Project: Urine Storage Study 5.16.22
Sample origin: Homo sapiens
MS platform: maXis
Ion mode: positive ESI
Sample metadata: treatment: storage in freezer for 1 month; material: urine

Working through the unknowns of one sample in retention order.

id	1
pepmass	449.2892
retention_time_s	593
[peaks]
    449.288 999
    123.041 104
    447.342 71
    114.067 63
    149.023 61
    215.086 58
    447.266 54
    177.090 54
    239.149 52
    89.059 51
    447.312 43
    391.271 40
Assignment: Best ion formula, uncertain: C24H42NaO6+. Another ion of the same compound would help confirm this. (p = 0.53).
Peak assignments: m/z 449.288 precursor; m/z 239.149 C10H23O6+; m/z 149.023 C8H5O3+; m/z 123.041 C5H8NaO2+

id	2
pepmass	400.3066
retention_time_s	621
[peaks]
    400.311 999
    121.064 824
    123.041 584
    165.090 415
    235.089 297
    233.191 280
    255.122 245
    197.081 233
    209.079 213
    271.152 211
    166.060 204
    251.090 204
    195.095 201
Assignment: Ion formula C22H42NO5+; adduct and structure open. A better scan would help confirm this.

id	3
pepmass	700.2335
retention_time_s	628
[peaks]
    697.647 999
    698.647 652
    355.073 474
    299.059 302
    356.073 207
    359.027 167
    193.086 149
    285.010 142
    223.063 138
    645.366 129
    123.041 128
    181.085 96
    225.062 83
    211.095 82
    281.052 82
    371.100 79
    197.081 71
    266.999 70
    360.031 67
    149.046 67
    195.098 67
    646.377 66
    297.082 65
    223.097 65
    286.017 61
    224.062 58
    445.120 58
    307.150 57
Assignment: Reads as siloxane background ion. (p = 0.95)

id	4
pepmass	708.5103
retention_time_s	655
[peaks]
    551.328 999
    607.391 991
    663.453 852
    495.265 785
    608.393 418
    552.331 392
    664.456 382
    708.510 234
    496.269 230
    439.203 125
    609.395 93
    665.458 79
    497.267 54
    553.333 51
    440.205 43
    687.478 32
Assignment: Precursor loses C2H7N to 663.453. Candidate ion formulas, none certain: C46H66N3O3+ 0.08. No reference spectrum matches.
